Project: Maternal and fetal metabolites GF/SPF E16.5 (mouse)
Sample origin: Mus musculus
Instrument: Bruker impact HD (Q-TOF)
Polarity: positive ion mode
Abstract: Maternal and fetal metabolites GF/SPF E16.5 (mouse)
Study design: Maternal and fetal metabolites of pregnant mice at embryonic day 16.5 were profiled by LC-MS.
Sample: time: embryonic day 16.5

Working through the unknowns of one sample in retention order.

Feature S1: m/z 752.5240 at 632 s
752.5208 <100> <precursor>
184.0723 <77> <C5H15NO4P+>
146.9806 <46>
693.4434 <19>
697.4833 <15>
547.4760 <15>
569.4549 <14> <C37H61O4+>
551.5056 <11> <C38H65NO+•>
573.4855 <10> <C37H65O4+>
570.4576 <9>
185.0759 <8>
698.4789 <6>
86.0970 <6> <C5H12N+>
548.4734 <6>
609.4871 <5> <C40H65O4+>
124.9997 <4> <C2H6O4P+>
613.5435 <4>
750.5665 <4>
Annotation: Best ion formula, uncertain: C42H75NO8P+. Confidence 0.50.

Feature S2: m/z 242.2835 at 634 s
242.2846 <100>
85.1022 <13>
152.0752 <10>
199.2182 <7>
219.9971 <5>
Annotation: Best ion formula, uncertain: C16H36N+.

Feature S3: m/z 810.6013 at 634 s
184.0734 <100> <C5H15NO4P+>
810.5988 <32> <precursor>
808.5801 <8>
185.0761 <8>
86.0958 <4>
125.0005 <3>
146.9823 <2>
Annotation: C46H85NO8P+; most likely C46H84NO8P as [M+H]+. No structure assigned. Likely class: Glycerophospholipids. Confidence 0.90.

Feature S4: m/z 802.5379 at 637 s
184.0717 <100> <C5H15NO4P+>
802.5346 <40> <precursor>
146.9807 <28>
619.4758 <17>
743.4539 <13>
744.4609 <12>
620.4673 <10> <C40H62NO4+>
86.0967 <7> <C5H12N+>
311.2586 <6>
185.0741 <6>
597.4879 <4>
800.0333 <3>
526.3285 <2>
551.3299 <2>
148.9782 <2>
429.1478 <2>
440.2333 <2>
784.4575 <2>
Annotation: A weak lead: PC 38:8, C46H76NO8P, [M+H]+. Confidence 0.67.

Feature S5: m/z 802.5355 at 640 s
802.5393 <100> <precursor>
184.0720 <80> <C5H15NO4P+>
619.4652 <30> <C34H68O7P+>
146.9828 <19> <C4H4O4P+>
743.4614 <17> <C43H68O8P+>
744.4684 <10> <C43H69O8P+•>
620.4728 <9>
597.4900 <7>
86.0955 <7> <C5H12N+>
124.9989 <6> <C2H6O4P+>
185.0736 <5>
145.1053 <5>
799.4819 <4>
799.4169 <4>
135.1127 <4>
745.4564 <4>
489.2449 <3>
429.1082 <3>
Annotation: Likely the lipid PC 38:8 (C46H76NO8P, [M+H]+). Confidence 0.74.

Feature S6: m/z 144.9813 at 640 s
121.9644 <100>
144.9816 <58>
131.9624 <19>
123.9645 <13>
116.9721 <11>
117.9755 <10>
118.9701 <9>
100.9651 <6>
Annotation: Likely inorganic or metal-containing ion. Confidence 0.80.

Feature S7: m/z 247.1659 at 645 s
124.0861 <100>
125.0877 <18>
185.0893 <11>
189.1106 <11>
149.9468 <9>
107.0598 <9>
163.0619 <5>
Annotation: Possibly a dimer of the ion at 124.0861. Fragments with one fitting formula: 124.0861 C6H10N3+. No formula scored well. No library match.

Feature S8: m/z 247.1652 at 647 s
124.0856 <100> <C6H10N3+>
247.1635 <28> <precursor>
125.0916 <14>
180.9006 <9>
80.9489 <7>
193.0807 <6>
148.0851 <5>
189.1135 <5> <C10H13N4+>
174.1075 <5>
206.1412 <3>
Annotation: Best ion formula, uncertain: C12H19N6+. This scan alone may not settle the call. Confidence 0.61.

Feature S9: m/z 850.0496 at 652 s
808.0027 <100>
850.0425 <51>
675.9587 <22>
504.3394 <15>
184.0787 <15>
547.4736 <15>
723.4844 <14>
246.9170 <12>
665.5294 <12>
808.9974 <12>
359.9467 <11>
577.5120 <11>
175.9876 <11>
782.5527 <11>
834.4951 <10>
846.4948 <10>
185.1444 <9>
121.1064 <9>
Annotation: Mass differences fit C3H6 to 808.0027. No formula scored well. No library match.

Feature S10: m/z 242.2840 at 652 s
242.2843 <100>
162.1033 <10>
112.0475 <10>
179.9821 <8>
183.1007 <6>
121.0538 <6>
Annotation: The ion is C16H36N+.

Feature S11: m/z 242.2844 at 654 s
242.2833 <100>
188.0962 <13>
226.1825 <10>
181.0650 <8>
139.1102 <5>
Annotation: Best ion formula, uncertain: C16H36N+.

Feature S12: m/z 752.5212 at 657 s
184.0726 <100> <C5H15NO4P+>
752.5187 <21> <precursor>
146.9801 <11>
749.5332 <7>
361.2726 <4> <C23H37O3+>
573.4893 <4>
124.9975 <4>
577.5242 <4>
697.4692 <4>
551.4989 <4>
569.4516 <3>
185.0768 <3>
86.0969 <3>
608.5131 <3>
750.5573 <3>
362.2726 <3>
693.4398 <3>
547.4736 <2>
Annotation: C42H75NO8P+; most likely C42H74NO8P as [M+H]+. No structure assigned. Likely class: Glycerophospholipids. Confidence 0.81.

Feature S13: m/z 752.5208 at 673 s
184.0726 <100> <C5H15NO4P+>
752.5198 <45> <precursor>
693.4476 <11> <C39H66O8P+>
146.9807 <10>
86.0960 <7> <C5H12N+>
124.9977 <7>
750.5483 <6>
569.4527 <6>
185.0779 <5>
577.5212 <4>
573.4744 <4>
361.2685 <4>
609.5261 <4>
694.4600 <3>
749.5262 <3>
547.4801 <3>
385.2764 <3>
548.4847 <3>
Annotation: C42H75NO8P+; most likely C42H74NO8P as [M+H]+. No structure assigned. This scan alone may not settle the call. Confidence 0.74.

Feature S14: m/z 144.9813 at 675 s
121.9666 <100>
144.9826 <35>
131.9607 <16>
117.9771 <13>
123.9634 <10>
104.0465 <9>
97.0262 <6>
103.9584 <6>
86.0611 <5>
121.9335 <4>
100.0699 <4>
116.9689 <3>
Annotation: Likely inorganic or metal-containing ion. Confidence 0.80.

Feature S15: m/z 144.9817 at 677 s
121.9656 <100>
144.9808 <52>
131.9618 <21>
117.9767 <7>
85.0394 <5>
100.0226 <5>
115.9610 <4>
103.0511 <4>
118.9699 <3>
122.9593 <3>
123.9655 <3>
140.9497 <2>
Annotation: Likely inorganic or metal-containing ion. Confidence 0.80.
